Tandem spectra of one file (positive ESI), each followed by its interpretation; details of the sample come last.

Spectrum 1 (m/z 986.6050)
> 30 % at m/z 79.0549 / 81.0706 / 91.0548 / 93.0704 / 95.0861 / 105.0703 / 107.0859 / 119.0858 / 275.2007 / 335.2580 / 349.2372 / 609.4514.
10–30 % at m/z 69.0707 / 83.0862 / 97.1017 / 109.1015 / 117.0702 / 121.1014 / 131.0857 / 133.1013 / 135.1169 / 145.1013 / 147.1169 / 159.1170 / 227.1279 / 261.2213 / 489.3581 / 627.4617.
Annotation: Small ions: 159.1170 C12H15+, 147.1169 C11H15+, 145.1013 C11H13+, 135.1169 C10H15+, 133.1013 C10H13+, 131.0857 C10H11+, 121.1014 C9H13+, 119.0858 C9H11+, 117.0702 C9H9+, 109.1015 C8H13+, 107.0859 C8H11+, 105.0703 C8H9+, 97.1017 C7H13+, 95.0861 C7H11+, 93.0704 C7H9+, 91.0548 C7H7+, 83.0862 C6H11+, 81.0706 C6H9+, 79.0549 C6H7+. Formula: undetermined. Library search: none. Energy setting: 27.5.

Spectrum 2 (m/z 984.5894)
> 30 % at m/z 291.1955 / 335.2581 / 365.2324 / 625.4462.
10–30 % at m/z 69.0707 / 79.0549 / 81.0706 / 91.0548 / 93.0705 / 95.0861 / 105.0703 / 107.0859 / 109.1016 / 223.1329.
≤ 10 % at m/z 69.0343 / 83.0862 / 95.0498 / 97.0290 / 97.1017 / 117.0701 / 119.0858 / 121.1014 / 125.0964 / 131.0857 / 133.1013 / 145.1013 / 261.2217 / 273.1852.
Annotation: Small ions: 145.1013 C11H13+, 131.0857 C10H11+, 125.0964 C8H13O+, 121.1014 C9H13+, 119.0858 C9H11+, 117.0701 C9H9+, 109.1016 C8H13+, 107.0859 C8H11+, 105.0703 C8H9+, 97.1017 C7H13+, 97.0290 C5H5O2+, 95.0861 C7H11+, 95.0498 C6H7O+, 93.0705 C7H9+, 91.0548 C7H7+, 83.0862 C6H11+, 81.0706 C6H9+, 79.0549 C6H7+. Formula: undetermined. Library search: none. Energy setting: 27.5.

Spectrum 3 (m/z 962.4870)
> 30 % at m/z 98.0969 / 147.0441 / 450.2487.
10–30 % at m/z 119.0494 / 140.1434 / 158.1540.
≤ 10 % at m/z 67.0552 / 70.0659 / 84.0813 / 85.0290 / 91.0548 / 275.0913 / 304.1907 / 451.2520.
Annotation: Small ions: 158.1540 C9H20NO+, 140.1434 C9H18N+, 98.0969 C6H12N+. Formula: undetermined. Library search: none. Energy setting: 27.5.

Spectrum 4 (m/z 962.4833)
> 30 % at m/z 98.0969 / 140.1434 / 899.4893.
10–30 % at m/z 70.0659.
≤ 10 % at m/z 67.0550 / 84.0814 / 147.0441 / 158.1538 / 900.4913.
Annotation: Small ions: 140.1434 C9H18N+, 98.0969 C6H12N+. Formula: undetermined. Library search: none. Energy setting: 27.5.

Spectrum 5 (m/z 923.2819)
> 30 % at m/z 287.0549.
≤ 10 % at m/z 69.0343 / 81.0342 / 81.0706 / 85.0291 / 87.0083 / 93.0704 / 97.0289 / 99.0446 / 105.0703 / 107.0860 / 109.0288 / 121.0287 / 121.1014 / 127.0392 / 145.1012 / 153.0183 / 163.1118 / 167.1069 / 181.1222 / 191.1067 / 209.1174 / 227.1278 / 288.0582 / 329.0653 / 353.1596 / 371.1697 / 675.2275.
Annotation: Best ion formula, uncertain: C42H51O23+. Energy setting: 27.5.

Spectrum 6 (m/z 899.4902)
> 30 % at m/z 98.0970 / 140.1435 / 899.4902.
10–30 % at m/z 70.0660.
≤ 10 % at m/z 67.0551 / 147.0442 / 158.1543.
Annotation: Small ions: 140.1435 C9H18N+, 98.0970 C6H12N+. Formula: undetermined. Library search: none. Energy setting: 27.5.

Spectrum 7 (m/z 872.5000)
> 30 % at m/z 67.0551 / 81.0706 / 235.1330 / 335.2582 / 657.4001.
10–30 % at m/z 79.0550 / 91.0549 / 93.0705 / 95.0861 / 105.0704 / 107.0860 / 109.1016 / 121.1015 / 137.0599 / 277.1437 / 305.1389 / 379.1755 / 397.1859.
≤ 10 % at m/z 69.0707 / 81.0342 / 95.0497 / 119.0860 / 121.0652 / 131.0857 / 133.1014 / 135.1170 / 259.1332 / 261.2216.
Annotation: C44H74NO16+; most likely C44H70O16 as [M+NH4]+. No structure assigned. Energy setting: 27.5.
Peak assignments: m/z 67.0551 C5H7+; m/z 69.0707 C5H9+; m/z 79.0550 C6H7+; m/z 81.0342 C5H5O+; m/z 81.0706 C6H9+; m/z 91.0549 C7H7+; m/z 93.0705 C7H9+; m/z 95.0497 C6H7O+; m/z 95.0861 C7H11+; m/z 105.0704 C8H9+; m/z 107.0860 C8H11+; m/z 109.1016 C8H13+; m/z 119.0860 C9H11+; m/z 121.0652 C8H9O+; m/z 121.1015 C9H13+; m/z 131.0857 C10H11+; m/z 133.1014 C10H13+; m/z 135.1170 C10H15+; m/z 137.0599 C8H9O2+; m/z 235.1330 C14H19O3+; m/z 259.1332 C16H19O3+; m/z 261.2216 C18H29O+; m/z 277.1437 C16H21O4+; m/z 305.1389 C17H21O5+; m/z 335.2582 C21H35O3+; m/z 379.1755 C20H27O7+; m/z 397.1859 C20H29O8+

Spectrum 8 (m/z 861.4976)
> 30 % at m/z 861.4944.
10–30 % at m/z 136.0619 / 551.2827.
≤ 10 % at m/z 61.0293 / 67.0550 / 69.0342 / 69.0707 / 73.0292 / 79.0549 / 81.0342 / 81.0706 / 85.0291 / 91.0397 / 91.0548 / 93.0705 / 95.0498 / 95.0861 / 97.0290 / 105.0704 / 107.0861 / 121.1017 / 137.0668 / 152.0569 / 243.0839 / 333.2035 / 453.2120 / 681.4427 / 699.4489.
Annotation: Small ions: 136.0619 C5H6N5+, 121.1017 C9H13+, 107.0861 C8H11+, 105.0704 C8H9+, 97.0290 C5H5O2+, 95.0861 C7H11+, 95.0498 C6H7O+, 93.0705 C7H9+, 91.0548 C7H7+, 91.0397 C3H7O3+, 85.0291 C4H5O2+, 81.0706 C6H9+, 81.0342 C5H5O+, 79.0549 C6H7+, 73.0292 C3H5O2+, 69.0342 C4H5O+. Formula: undetermined. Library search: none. Energy setting: 27.5.

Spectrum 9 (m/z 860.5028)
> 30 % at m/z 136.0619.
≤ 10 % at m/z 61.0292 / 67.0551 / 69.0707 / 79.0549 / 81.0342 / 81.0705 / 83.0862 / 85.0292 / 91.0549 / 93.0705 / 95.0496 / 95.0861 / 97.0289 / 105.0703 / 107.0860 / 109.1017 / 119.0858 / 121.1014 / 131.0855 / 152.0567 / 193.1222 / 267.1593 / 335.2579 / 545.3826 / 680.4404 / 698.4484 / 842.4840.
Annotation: Small ions: 136.0619 C5H6N5+, 81.0342 C5H5O+. Formula: undetermined. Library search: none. Energy setting: 27.5.

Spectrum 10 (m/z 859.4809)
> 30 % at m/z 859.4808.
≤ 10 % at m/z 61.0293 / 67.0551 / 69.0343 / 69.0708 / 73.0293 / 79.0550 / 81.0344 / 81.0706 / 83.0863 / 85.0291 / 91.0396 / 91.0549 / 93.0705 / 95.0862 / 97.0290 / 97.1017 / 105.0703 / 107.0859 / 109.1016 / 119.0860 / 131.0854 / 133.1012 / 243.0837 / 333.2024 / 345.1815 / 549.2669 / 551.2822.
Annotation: Best ion formula, uncertain: C45H72NaO14+. Energy setting: 27.5.
Peak assignments: m/z 61.0293 C2H5O2+; m/z 67.0551 C5H7+; m/z 69.0343 C4H5O+; m/z 69.0708 C5H9+; m/z 73.0293 C3H5O2+; m/z 79.0550 C6H7+; m/z 81.0344 C5H5O+; m/z 81.0706 C6H9+; m/z 83.0863 C6H11+; m/z 85.0291 C4H5O2+; m/z 91.0396 C3H7O3+; m/z 91.0549 C7H7+; m/z 93.0705 C7H9+; m/z 95.0862 C7H11+; m/z 97.0290 C5H5O2+; m/z 97.1017 C7H13+; m/z 105.0703 C8H9+; m/z 107.0859 C8H11+; m/z 109.1016 C8H13+; m/z 119.0860 C9H11+; m/z 131.0854 C10H11+; m/z 133.1012 C10H13+; m/z 243.0837 C9H16NaO6+; m/z 859.4808 precursor

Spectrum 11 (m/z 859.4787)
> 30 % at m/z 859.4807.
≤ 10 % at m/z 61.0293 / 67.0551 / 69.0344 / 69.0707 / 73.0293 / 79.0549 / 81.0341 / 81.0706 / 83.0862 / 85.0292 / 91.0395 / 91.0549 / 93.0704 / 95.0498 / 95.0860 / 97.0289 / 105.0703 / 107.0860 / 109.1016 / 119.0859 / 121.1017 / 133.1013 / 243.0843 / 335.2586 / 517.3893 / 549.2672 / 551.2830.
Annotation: Best ion formula, uncertain: C45H72NaO14+. Energy setting: 27.5.
Peak assignments: m/z 61.0293 C2H5O2+; m/z 67.0551 C5H7+; m/z 69.0344 C4H5O+; m/z 69.0707 C5H9+; m/z 73.0293 C3H5O2+; m/z 79.0549 C6H7+; m/z 81.0341 C5H5O+; m/z 81.0706 C6H9+; m/z 83.0862 C6H11+; m/z 85.0292 C4H5O2+; m/z 91.0395 C3H7O3+; m/z 91.0549 C7H7+; m/z 93.0704 C7H9+; m/z 95.0498 C6H7O+; m/z 95.0860 C7H11+; m/z 97.0289 C5H5O2+; m/z 105.0703 C8H9+; m/z 107.0860 C8H11+; m/z 109.1016 C8H13+; m/z 119.0859 C9H11+; m/z 121.1017 C9H13+; m/z 133.1013 C10H13+; m/z 243.0843 C9H16NaO6+; m/z 335.2586 C21H35O3+; m/z 549.2672 C27H42NaO10+; m/z 551.2830 C27H44NaO10+; m/z 859.4807 precursor

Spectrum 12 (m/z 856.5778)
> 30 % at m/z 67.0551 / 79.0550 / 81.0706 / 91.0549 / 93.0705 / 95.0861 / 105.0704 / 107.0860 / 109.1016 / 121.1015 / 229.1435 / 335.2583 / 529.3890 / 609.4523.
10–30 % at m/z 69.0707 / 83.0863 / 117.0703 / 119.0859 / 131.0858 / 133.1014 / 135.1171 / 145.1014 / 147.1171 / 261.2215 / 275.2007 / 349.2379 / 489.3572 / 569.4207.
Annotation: Small ions: 147.1171 C11H15+, 145.1014 C11H13+, 135.1171 C10H15+, 133.1014 C10H13+, 131.0858 C10H11+, 121.1015 C9H13+, 119.0859 C9H11+, 117.0703 C9H9+, 109.1016 C8H13+, 107.0860 C8H11+, 105.0704 C8H9+, 95.0861 C7H11+, 93.0705 C7H9+, 91.0549 C7H7+, 83.0863 C6H11+, 81.0706 C6H9+, 79.0550 C6H7+. Formula: undetermined. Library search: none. Energy setting: 27.5.

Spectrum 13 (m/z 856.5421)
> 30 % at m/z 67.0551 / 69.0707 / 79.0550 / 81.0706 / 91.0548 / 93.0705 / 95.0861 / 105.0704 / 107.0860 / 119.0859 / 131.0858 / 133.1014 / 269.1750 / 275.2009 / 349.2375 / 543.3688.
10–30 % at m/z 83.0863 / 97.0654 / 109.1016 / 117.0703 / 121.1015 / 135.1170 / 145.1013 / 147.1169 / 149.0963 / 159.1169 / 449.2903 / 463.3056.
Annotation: Small ions: 159.1169 C12H15+, 149.0963 C10H13O+, 147.1169 C11H15+, 145.1013 C11H13+, 135.1170 C10H15+, 133.1014 C10H13+, 131.0858 C10H11+, 121.1015 C9H13+, 119.0859 C9H11+, 117.0703 C9H9+, 109.1016 C8H13+, 107.0860 C8H11+, 105.0704 C8H9+, 97.0654 C6H9O+, 95.0861 C7H11+, 93.0705 C7H9+, 91.0548 C7H7+, 83.0863 C6H11+, 81.0706 C6H9+, 79.0550 C6H7+. Formula: undetermined. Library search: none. Energy setting: 27.5.

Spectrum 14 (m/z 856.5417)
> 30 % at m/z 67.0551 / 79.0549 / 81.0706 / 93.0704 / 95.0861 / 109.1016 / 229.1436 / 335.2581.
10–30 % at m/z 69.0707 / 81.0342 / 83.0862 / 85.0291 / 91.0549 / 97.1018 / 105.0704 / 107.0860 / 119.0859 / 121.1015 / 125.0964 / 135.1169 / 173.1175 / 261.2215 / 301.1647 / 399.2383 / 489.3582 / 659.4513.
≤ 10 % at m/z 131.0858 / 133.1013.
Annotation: Small ions: 173.1175 C9H17O3+, 135.1169 C10H15+, 133.1013 C10H13+, 131.0858 C10H11+, 125.0964 C8H13O+, 121.1015 C9H13+, 119.0859 C9H11+, 109.1016 C8H13+, 107.0860 C8H11+, 105.0704 C8H9+, 97.1018 C7H13+, 95.0861 C7H11+, 93.0704 C7H9+, 91.0549 C7H7+, 85.0291 C4H5O2+, 83.0862 C6H11+, 81.0706 C6H9+, 81.0342 C5H5O+, 79.0549 C6H7+. Formula: undetermined. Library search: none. Energy setting: 27.5.

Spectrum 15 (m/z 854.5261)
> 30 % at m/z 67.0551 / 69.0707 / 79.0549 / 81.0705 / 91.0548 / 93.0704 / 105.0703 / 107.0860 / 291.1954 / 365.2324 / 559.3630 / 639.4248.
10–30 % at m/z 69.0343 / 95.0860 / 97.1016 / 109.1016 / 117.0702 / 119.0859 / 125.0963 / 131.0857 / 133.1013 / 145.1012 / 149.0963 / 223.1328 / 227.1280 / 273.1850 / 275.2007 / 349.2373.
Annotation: Small ions: 149.0963 C10H13O+, 145.1012 C11H13+, 133.1013 C10H13+, 131.0857 C10H11+, 125.0963 C8H13O+, 119.0859 C9H11+, 117.0702 C9H9+, 109.1016 C8H13+, 107.0860 C8H11+, 105.0703 C8H9+, 97.1016 C7H13+, 95.0860 C7H11+, 93.0704 C7H9+, 91.0548 C7H7+, 81.0705 C6H9+, 79.0549 C6H7+. Formula: undetermined. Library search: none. Energy setting: 27.5.

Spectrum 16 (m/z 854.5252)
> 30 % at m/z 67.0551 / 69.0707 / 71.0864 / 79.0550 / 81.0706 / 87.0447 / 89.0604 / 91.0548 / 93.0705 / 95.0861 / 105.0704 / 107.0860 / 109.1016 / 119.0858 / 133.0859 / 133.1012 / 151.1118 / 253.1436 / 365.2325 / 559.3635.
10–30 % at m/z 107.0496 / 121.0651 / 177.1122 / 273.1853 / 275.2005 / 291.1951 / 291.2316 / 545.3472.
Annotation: Small ions: 151.1118 C10H15O+, 133.1012 C10H13+, 133.0859 C6H13O3+, 121.0651 C8H9O+, 119.0858 C9H11+, 109.1016 C8H13+, 107.0860 C8H11+, 107.0496 C7H7O+, 105.0704 C8H9+, 95.0861 C7H11+, 93.0705 C7H9+, 91.0548 C7H7+, 89.0604 C4H9O2+, 87.0447 C4H7O2+, 81.0706 C6H9+, 79.0550 C6H7+. Formula: undetermined. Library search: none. Energy setting: 27.5.

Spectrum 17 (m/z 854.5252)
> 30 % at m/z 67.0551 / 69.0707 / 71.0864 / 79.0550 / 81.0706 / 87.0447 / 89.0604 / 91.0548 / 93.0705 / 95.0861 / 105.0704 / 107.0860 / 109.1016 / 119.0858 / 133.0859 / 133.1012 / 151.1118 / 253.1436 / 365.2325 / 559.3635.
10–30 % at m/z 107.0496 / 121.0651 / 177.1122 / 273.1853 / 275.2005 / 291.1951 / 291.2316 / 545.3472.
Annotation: Small ions: 151.1118 C10H15O+, 133.1012 C10H13+, 133.0859 C6H13O3+, 121.0651 C8H9O+, 119.0858 C9H11+, 109.1016 C8H13+, 107.0860 C8H11+, 107.0496 C7H7O+, 105.0704 C8H9+, 95.0861 C7H11+, 93.0705 C7H9+, 91.0548 C7H7+, 89.0604 C4H9O2+, 87.0447 C4H7O2+, 81.0706 C6H9+, 79.0550 C6H7+. Formula: undetermined. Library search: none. Energy setting: 27.5.

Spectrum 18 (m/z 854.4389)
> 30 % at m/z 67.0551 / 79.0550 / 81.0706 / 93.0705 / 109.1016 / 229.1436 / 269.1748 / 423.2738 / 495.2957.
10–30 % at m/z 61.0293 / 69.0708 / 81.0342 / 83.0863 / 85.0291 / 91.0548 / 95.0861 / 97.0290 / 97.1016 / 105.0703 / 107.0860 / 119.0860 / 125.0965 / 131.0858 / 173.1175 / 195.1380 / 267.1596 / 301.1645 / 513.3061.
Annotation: Small ions: 173.1175 C9H17O3+, 131.0858 C10H11+, 125.0965 C8H13O+, 119.0860 C9H11+, 109.1016 C8H13+, 107.0860 C8H11+, 105.0703 C8H9+, 97.1016 C7H13+, 97.0290 C5H5O2+, 95.0861 C7H11+, 93.0705 C7H9+, 91.0548 C7H7+, 85.0291 C4H5O2+, 83.0863 C6H11+, 81.0706 C6H9+, 81.0342 C5H5O+, 79.0550 C6H7+. Formula: undetermined. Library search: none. Energy setting: 27.5.

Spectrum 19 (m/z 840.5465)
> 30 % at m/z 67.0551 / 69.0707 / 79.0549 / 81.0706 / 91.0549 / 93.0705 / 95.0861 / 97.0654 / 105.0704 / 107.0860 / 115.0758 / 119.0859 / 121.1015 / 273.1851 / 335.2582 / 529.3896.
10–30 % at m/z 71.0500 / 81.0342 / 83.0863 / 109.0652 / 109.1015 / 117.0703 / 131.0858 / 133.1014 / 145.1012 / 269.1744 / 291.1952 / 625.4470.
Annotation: Small ions: 145.1012 C11H13+, 133.1014 C10H13+, 131.0858 C10H11+, 121.1015 C9H13+, 119.0859 C9H11+, 117.0703 C9H9+, 115.0758 C6H11O2+, 109.1015 C8H13+, 109.0652 C7H9O+, 107.0860 C8H11+, 105.0704 C8H9+, 97.0654 C6H9O+, 95.0861 C7H11+, 93.0705 C7H9+, 91.0549 C7H7+, 83.0863 C6H11+, 81.0706 C6H9+, 81.0342 C5H5O+, 79.0549 C6H7+. Formula: undetermined. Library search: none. Energy setting: 27.5.

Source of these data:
Organism listed for the study: Sedum alfredii
MS platform: Q Exactive
Title: Reference metabolome of Sedum alfredii, several tissues, redundant spectra removed
